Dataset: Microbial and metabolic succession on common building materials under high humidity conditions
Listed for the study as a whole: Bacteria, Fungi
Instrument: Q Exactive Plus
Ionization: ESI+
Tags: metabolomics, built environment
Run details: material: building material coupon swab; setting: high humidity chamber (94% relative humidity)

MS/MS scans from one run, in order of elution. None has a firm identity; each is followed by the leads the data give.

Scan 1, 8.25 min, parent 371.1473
strong (>30%): 111.044 [C6H7O2+] 129.054 [C6H9O3+] 137.060 [C8H9O2+] 167.070 [C9H11O3+] 217.085 [C13H13O3+ (C8H10O3 lost)] 293.117 [C19H17O3+ (C2H6O3 lost)] 302.210 321.111 [C20H17O4+ (CH6O2 lost)] 339.121
medium (5-30%): 73.047 81.070 [C6H9+] 101.060 [C5H9O2+] 121.102 [C9H13+] 136.061 159.081 175.075 [C11H11O2+ (C10H12O4 lost)] 181.048 187.075 [C12H11O2+ (C9H12O4 lost)] 247.097 [C14H15O4+ (C7H8O2 lost)] 261.091 [C18H13O2+ (C3H10O4 lost)] 277.085 [C18H13O3+ (C3H10O3 lost)] 285.007 300.099 [C17H16O5+•] 301.107 [C17H17O5+ (C4H6O lost)] 309.112 [C19H17O4+ (C2H6O2 lost)] 311.127 [C19H19O4+ (C2H4O2 lost)] 340.126 353.134
-> Best ion formula, uncertain: C21H23O6+.

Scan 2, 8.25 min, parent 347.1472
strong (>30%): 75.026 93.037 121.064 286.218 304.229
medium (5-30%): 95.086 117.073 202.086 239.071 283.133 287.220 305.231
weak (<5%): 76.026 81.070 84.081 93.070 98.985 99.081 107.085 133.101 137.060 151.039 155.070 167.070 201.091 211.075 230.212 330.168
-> Low-mass fragments fit 121.064 C8H9O+, 95.086 C7H11+. Formula: undetermined. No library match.

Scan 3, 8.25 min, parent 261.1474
strong (>30%): 135.044 [C8H7O2+ (C8H14O lost)] 145.064 [C10H9O+ (C6H12O2 lost)] 185.095 [C13H13O+ (C3H8O2 lost)] 201.090 [C13H13O2+ (C3H8O lost)] 219.064 261.147 [precursor]
medium (5-30%): 81.070 [C6H9+ (C10H12O3 lost)] 95.086 [C7H11+ (C9H10O3 lost)] 107.049 [C7H7O+ (C9H14O2 lost)] 111.080 [C7H11O+ (C9H10O2 lost)] 133.064 [C9H9O+ (C7H12O2 lost)] 147.080 [C10H11O+ (C6H10O2 lost)] 151.038 [C8H7O3+ (C8H14 lost)] 157.064 [C11H9O+ (C5H12O2 lost)] 159.080 [C11H11O+ (C5H10O2 lost)] 161.059 [C10H9O2+ (C6H12O lost)] 173.059 [C11H9O2+ (C5H12O lost)] 173.095 [C12H13O+ (C4H8O2 lost)] 183.080 [C13H11O+ (C3H10O2 lost)] 187.074 [C12H11O2+ (C4H10O lost)] 191.070 [C11H11O3+ (C5H10 lost)] 197.095 [C14H13O+ (C2H8O2 lost)] 199.111 [C14H15O+ (C2H6O2 lost)] 201.126 220.068 225.126 [C16H17O+ (2 H2O lost)] 243.065
weak (<5%): 202.094
-> Composition C16H21O3+; not identified further.

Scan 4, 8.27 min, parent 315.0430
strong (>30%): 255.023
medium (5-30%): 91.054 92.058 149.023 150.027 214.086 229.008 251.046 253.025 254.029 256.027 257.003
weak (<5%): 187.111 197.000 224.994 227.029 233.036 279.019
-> Neutral losses: C2H4O2 to 255.023. Low-mass fragments fit 91.054 C7H7+. Commonly read as 91.054 (benzyl or tropylium), though other structures fit. Formula: undetermined. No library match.

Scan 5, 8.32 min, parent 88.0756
strong (>30%): 88.076 [precursor]
medium (5-30%): 60.081 [C3H10N+ (CO lost)] 70.066 [C4H8N+ (H2O lost)] 72.045 [C3H6NO+ (CH4 lost)]
weak (<5%): 58.066 [C3H8N+ (CH2O lost)]
-> C4H10NO+; most likely C4H9NO as [M+H]+. No structure assigned.
Structure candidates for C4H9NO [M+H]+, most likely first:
- Dimethylacetamide, CC(=O)N(C)C: 0.32
- Isobutyramide, CC(C)C(N)=O: 0.13
- Butyramide, CCCC(N)=O: 0.07
- 2-methylazetidin-2-ol, CC1(O)CCN1: 0.06
- 2-amino-2-methylcyclopropan-1-ol, CC1(N)CC1O: 0.04
- none of these: 0.38

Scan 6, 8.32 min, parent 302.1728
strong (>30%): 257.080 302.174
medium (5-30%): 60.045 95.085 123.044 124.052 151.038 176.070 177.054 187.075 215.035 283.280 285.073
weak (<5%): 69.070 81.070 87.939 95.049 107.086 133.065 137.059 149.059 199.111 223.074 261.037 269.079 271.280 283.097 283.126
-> Low-mass fragments fit 95.085 C7H11+, 95.049 C6H7O+, 60.045 C2H6NO+. Formula: undetermined. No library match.

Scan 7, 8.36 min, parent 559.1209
strong (>30%): 427.080 [C25H15O7+ (C5H8O4 lost)] 439.081 [C26H15O7+ (C4H8O4 lost)] 467.075 [C27H15O8+ (C3H8O3 lost)] 485.082 495.069 [C28H15O9+ (C2H8O2 lost)] 513.073
medium (5-30%): 136.062 170.003 243.030 257.044 [C14H9O5+] 411.086 [C25H15O6+ (C5H8O5 lost)] 440.086 441.097 [C26H17O7+ (C4H6O4 lost)] 451.082 [C27H15O7+ (C3H8O4 lost)] 457.091 [C26H17O8+ (C4H6O3 lost)] 467.139 468.079 468.566 469.091 [C27H17O8+ (C3H6O3 lost)] 496.074 514.085 541.111 [C30H21O10+ (H2O lost)]
weak (<5%): 97.090 113.937 124.132 318.166 324.991
-> C30H23O11+; most likely C30H22O11 as [M+H]+. No structure assigned.

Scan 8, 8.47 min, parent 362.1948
strong (>30%): 111.081 [C7H11O+] 199.111 [C14H15O+ (C6H13NO4 lost)] 241.121 [C16H17O2+ (C4H11NO3 lost)] 276.159 [C16H22NO3+ (C4H6O2 lost)] 316.189 344.183
medium (5-30%): 86.060 [C4H8NO+] 93.070 [C7H9+] 95.049 [C6H7O+] 121.065 [C8H9O+] 145.065 [C10H9O+] 149.059 [C9H9O2+] 157.064 [C11H9O+] 161.060 [C10H9O2+] 173.096 [C12H13O+ (C8H15NO4 lost)] 183.080 [C13H11O+ (C7H17NO4 lost)] 197.095 [C14H13O+ (C6H15NO4 lost)] 217.123 [C14H17O2+ (C6H11NO3 lost)] 223.111 228.101 259.132 [C16H19O3+ (C4H9NO2 lost)] 326.173 345.190
weak (<5%): 200.115 213.127 [C15H17O+ (C5H11NO4 lost)] 242.125 297.184 300.195 [C19H26NO2+ (CH2O3 lost)]
-> C20H28NO5+; most likely C20H27NO5 as [M+H]+. No structure assigned.

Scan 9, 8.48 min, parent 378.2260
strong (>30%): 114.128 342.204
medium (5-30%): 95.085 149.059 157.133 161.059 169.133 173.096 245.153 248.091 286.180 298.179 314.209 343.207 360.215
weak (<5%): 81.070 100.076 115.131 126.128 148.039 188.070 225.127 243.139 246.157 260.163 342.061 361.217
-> Best ion formula, uncertain: C21H32NO5+.

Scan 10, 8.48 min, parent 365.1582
strong (>30%): 121.065 [C8H9O+]
medium (5-30%): 93.070 [C7H9+] 95.086 [C7H11+] 122.068 173.095 [C12H13O+ (C7H12O6 lost)] 225.127 [C16H17O+ (C3H8O6 lost)] 243.137 [C16H19O2+ (C3H6O5 lost)] 272.164 328.190 329.190 346.236
weak (<5%): 86.060 147.080 [C10H11O+] 155.070 161.059 173.060 187.075 195.065 201.091 227.091 234.076 244.142 260.165 288.967 302.174 328.226 346.198 347.239
-> Best ion formula, uncertain: C19H25O7+.

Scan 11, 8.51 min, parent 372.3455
strong (>30%): 60.045 [C2H6NO+] 88.076 [C4H10NO+] 310.309 [C20H40NO+ (C2H6O2 lost)] 328.319 [C20H42NO2+ (C2H4O lost)]
medium (5-30%): 95.086 [C7H11+] 101.060 [C5H9O2+] 199.132 [C11H19O3+ (C11H27N lost)] 280.301 [C19H38N+ (C3H8O3 lost)] 285.194 298.310 [C19H40NO+ (C3H6O2 lost)] 311.313
weak (<5%): 69.070 [C5H9+] 71.086 81.070 93.070 [C7H9+] 97.101 [C7H13+] 109.101 [C8H13+] 111.044 129.055 133.065 146.126 147.080 229.157 255.173 259.792 329.222 329.323 336.326
-> Best ion formula, uncertain: C22H46NO3+.

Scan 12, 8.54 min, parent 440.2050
strong (>30%): 72.081 [C4H10N+] 114.091 [C6H12NO+] 229.122 [C15H17O2+] 285.074
medium (5-30%): 55.055 [C4H7+] 69.070 [C5H9+] 81.070 [C6H9+] 93.070 [C7H9+] 95.086 [C7H11+] 118.086 [C5H12NO2+] 121.101 [C9H13+] 123.117 [C9H15+] 131.086 [C10H11+] 142.086 [C7H12NO2+] 160.096 [C7H14NO3+] 161.060 [C10H9O2+] 168.066 [C8H10NO3+] 173.096 [C12H13O+] 219.065 [C12H11O4+] 227.143 [C16H19O+] 231.141 239.071 [C15H11O3+] 245.151 266.081 [C16H12NO3+ (C9H18O3 lost)] 281.080 [C17H13O4+ (C8H17NO2 lost)] 337.787 376.187 [C21H28O6+•] 422.194 [C25H28NO5+ (H2O lost)]
-> Best ion formula, uncertain: C25H30NO6+.

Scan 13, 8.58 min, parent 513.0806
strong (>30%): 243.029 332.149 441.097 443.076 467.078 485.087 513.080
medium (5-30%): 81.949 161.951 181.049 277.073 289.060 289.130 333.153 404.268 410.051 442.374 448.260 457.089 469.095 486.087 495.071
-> Neutral losses: H2O to 495.071, CO to 485.087, CH2O2 to 467.078. Tentative formulas, best first: C22H23Cl2N2O8+ 0.19. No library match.

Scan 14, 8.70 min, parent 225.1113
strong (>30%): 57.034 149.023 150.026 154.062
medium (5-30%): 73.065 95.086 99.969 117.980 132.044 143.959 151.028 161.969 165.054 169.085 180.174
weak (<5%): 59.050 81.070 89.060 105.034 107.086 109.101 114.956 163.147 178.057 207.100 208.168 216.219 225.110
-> Best ion formula, uncertain: C12H17O4+. Some main peaks are unassigned, so the spectrum may be mixed.

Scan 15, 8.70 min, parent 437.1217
strong (>30%): 437.123 [precursor]
medium (5-30%): 137.060 [C8H9O2+] 271.059 [C15H11O5+ (C9H10O3 lost)]
weak (<5%): 57.071 [C4H9+] 67.055 [C5H7+] 72.980 79.055 [C6H7+] 81.070 [C6H9+] 95.086 [C7H11+] 109.102 [C8H13+] 121.101 [C9H13+] 131.085 [C10H11+] 133.138 148.816 149.023 [C8H5O3+] 149.132 201.102 259.060 [C14H11O5+ (C10H10O3 lost)] 347.295 349.105 373.110 395.114 [C22H19O7+ (C2H2O lost)] 419.109
-> Best ion formula, uncertain: C24H21O8+.
Structure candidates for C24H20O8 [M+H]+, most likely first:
- Kielcorin, COc1cc(C2Oc3c(OC)cc4c(=O)c5ccccc5oc4c3OC2CO)ccc1O: 0.24
- none of these: 0.76

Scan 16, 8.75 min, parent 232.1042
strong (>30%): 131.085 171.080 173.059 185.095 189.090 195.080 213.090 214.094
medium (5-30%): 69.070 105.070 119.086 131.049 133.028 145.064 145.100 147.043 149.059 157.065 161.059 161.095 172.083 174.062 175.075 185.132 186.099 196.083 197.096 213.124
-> C14H15O3+; most likely C14H14O3 as [M+H]+. No structure assigned. The selected precursor is its M+1 isotope peak.

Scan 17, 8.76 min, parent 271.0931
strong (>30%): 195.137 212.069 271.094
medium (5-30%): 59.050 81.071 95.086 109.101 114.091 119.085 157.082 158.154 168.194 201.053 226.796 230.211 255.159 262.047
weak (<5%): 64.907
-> Composition C14H16NaO4+; not identified further. This ion alone may not settle the call.

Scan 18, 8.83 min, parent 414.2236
strong (>30%): 182.078 [C7H13NNaO3+] 414.224 [precursor]
medium (5-30%): 181.049 [C9H9O4+] 233.153 [C15H21O2+ (C7H12NNaO3 lost)] 255.135 [C15H20NaO2+ (C7H13NO3 lost)] 267.122 [C14H19O5+ (C8H14NNa lost)]
weak (<5%): 58.066 81.070 [C6H9+] 95.086 [C7H11+] 100.076 119.085 128.070 146.081 149.060 177.164 182.053 183.082 187.148 [C14H19+] 205.158 215.069 219.174 233.079 234.156 256.138 268.125 285.133 323.183 [C16H28NaO5+ (C6H5N lost)] 361.309
-> C22H33NNaO5+; most likely C22H33NO5 as [M+Na]+. No structure assigned.
Structure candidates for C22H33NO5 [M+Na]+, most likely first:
- Berkedrimane A, CC(=O)NC(C(=O)OC1CCC(C)(C)C2CC=C3C(=O)OCC3C12C)C(C)C: 0.30
- none of these: 0.70

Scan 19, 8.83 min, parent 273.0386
strong (>30%): 245.043 [C13H9O5+ (CO lost)] 273.039 [precursor]
medium (5-30%): 153.018 [C7H5O4+ (C7H4O2 lost)] 195.138 233.153 246.048 258.051
weak (<5%): 81.070 109.101 144.044 147.044 163.039 212.070 259.056
-> Best ion formula, uncertain: C14H9O6+.
Structure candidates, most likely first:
- Canarione, Cc1cc(=O)c2c(O)c3c(cc2o1)C(=O)C(=O)C=C3O as [M+H]+: 0.13
- Citromycetin, Cc1cc(=O)c2c(o1)-c1c(cc(O)c(O)c1C(=O)O)OC2 as [M+H-H2O]+: 0.05
- none of these: 0.82
